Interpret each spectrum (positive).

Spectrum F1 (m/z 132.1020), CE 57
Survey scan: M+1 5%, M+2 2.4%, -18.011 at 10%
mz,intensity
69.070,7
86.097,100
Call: Likely formula C6H13NO2 ([M+H]+, ion C6H14NO2+). Likely class: Carboxylic acids and derivatives. RT = 98 s.
Peak assignments: m/z 69.070 C5H9+ (CH5NO2 lost); m/z 86.097 C5H12N+ (CH2O2 lost)
Possible structures for C6H13NO2 [M+H]+ (probability): 0.34 Leucine, CC(C)CC(N)C(=O)O; 0.09 Isoleucine, CCC(C)C(N)C(=O)O; 0.03 Norleucine, CCCCC(N)C(=O)O; 0.54 something else

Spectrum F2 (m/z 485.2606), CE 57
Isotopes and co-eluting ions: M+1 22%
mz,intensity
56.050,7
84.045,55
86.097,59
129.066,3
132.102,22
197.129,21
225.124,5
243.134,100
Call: Tentative composition C22H37N4O8+. RT = 98 s.
Peak assignments: m/z 56.050 C3H6N+; m/z 84.045 C4H6NO+; m/z 86.097 C5H12N+; m/z 132.102 C6H14NO2+; m/z 197.129 C10H17N2O2+; m/z 225.124 C11H17N2O3+; m/z 243.134 C11H19N2O4+

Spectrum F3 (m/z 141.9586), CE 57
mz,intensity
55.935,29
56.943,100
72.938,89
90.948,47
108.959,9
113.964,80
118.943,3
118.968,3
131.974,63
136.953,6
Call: Likely inorganic or metal-containing ion. RT = 98 s

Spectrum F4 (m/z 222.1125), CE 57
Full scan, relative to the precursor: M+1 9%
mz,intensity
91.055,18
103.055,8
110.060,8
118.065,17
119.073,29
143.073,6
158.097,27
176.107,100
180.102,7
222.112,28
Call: Tentatively 2-(2-oxopropylamino)-3-phenylpropanoic acid, CC(=O)CNC(Cc1ccccc1)C(=O)O (C12H15NO3, [M+H]+). RT = 99 s.
Peak assignments: m/z 91.055 C7H7+ (C5H9NO3 lost); m/z 103.055 C8H7+ (C4H9NO3 lost); m/z 110.060 C6H8NO+ (C6H8O2 lost); m/z 118.065 C8H8N+ (C4H8O3 lost); m/z 119.073 C8H9N+•; m/z 158.097 C11H12N+ (CH2O2 + H2O lost); m/z 176.107 C11H14NO+ (CH2O2 lost); m/z 180.102 C10H14NO2+ (C2H2O lost); m/z 222.112 C12H16NO3+ precursor
Possible structures for C12H15NO3 [M+H]+ (probability): 0.65 2-(2-oxopropylamino)-3-phenylpropanoic acid, CC(=O)CNC(Cc1ccccc1)C(=O)O; 0.35 something else

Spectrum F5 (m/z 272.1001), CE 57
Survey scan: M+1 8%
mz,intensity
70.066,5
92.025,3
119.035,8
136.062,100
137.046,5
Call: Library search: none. Tentative formulas, best first: C10H18N5S2+ 0.08. By mass alone: 137.046 C5H5N4O+, 136.062 C5H6N5+, 119.035 C5H3N4+. Commonly read as 136.062 (protonated adenine), though other structures fit. RT = 99 s

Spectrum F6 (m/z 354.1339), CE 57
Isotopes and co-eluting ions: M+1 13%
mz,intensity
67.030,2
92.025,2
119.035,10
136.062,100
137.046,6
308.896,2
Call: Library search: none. No formula scored well. By mass alone: 137.046 C5H5N4O+, 136.062 C5H6N5+, 119.035 C5H3N4+. Commonly read as 136.062 (protonated adenine), though other structures fit. RT = 100 s

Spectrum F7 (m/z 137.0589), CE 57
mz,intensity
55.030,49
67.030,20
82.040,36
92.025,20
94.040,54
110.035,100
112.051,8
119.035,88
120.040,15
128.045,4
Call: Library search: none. No formula scored well. By mass alone: 110.035 C4H4N3O+, 94.040 C4H4N3+, 92.025 C4H2N3+, 82.040 C3H4N3+, 67.030 C3H3N2+. The spectrum may be mixed. RT = 100 s

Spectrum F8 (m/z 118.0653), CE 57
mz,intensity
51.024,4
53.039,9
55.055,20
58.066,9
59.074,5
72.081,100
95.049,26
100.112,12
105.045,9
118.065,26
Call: Ion formula C8H8N+; adduct and structure open. Possibly formed in the source. Much of the strong signal is not assigned to this ion. The spectrum may be mixed. RT = 100 s

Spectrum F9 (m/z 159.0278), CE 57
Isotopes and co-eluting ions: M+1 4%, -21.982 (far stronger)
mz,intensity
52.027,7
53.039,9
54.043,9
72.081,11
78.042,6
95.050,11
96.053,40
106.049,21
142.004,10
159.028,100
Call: Ion formula C5H4N4NaO+; adduct and structure open. This ion alone may not settle the call. RT = 100 s

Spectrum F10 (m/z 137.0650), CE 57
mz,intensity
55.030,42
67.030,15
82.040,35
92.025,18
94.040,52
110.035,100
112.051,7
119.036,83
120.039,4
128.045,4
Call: Ion formula C5H6N5+; adduct and structure open. What was isolated is the M+1 isotope of that ion. The spectrum may be mixed. RT = 101 s

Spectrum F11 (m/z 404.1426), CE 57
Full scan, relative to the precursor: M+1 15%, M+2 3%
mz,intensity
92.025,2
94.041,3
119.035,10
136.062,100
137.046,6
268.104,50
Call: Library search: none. Tentative formulas, best first: C15H18N9O5+ 0.66. Top candidate: [M+H]+ of C15H17N9O5. If C15H18N9O5+: fragments: 268.104 C10H14N5O4+, 137.046 C5H5N4O+, 136.062 C5H6N5+, 119.035 C5H3N4+. RT = 101 s

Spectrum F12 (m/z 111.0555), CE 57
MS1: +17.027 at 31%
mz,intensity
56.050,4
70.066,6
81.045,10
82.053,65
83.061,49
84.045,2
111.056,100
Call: Likely Imidazole-4-acetaldehyde, O=CCc1c[nH]cn1 (C5H6N2O, [M+H]+). RT = 101 s.
Peak assignments: m/z 56.050 C3H6N+ (C2HNO lost); m/z 81.045 C4H5N2+ (CH2O lost); m/z 83.061 C4H7N2+ (CO lost); m/z 111.056 C5H7N2O+ precursor
Possible structures for C5H6N2O [M+H]+ (probability): 0.82 Imidazole-4-acetaldehyde, O=CCc1c[nH]cn1; 0.18 something else

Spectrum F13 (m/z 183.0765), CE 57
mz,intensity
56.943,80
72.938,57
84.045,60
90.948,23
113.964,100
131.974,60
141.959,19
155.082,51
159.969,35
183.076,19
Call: Ion formula C8H11N2O3+; adduct and structure open. This ion alone may not settle the call. Much of the strong signal is not assigned to this ion. The spectrum may be mixed. RT = 102 s

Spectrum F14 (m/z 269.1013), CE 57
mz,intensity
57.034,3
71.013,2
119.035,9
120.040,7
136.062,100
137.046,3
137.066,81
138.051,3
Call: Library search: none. No formula scored well. By mass alone: 136.062 C5H6N5+, 119.035 C5H3N4+. Commonly read as 136.062 (protonated adenine), though other structures fit. The spectrum may be mixed. RT = 102 s

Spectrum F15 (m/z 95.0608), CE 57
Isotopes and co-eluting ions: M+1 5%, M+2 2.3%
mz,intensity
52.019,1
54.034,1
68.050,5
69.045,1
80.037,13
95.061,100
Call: Likely formula C5H6N2 ([M+H]+, ion C5H7N2+). RT = 103 s.
Peak assignments: m/z 54.034 C3H4N+ (C2H3N lost); m/z 68.050 C4H6N+ (HCN lost); m/z 69.045 C3H5N2+ (C2H2 lost); m/z 80.037 C4H4N2+•; m/z 95.061 C5H7N2+ precursor
Possible structures for C5H6N2 [M+H]+ (probability): 0.30 2-methylpyrazine, Cc1cnccn1; 0.70 something else

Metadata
Mass spectrometer: Thermo Q Exactive HF hybrid Orbitrap
Run type: medium control
Treatment: Acebutololhydrochloride
Medium: Brain Heart Infusion
Dose: 20 µM
Material: bacterial growth medium
Sample: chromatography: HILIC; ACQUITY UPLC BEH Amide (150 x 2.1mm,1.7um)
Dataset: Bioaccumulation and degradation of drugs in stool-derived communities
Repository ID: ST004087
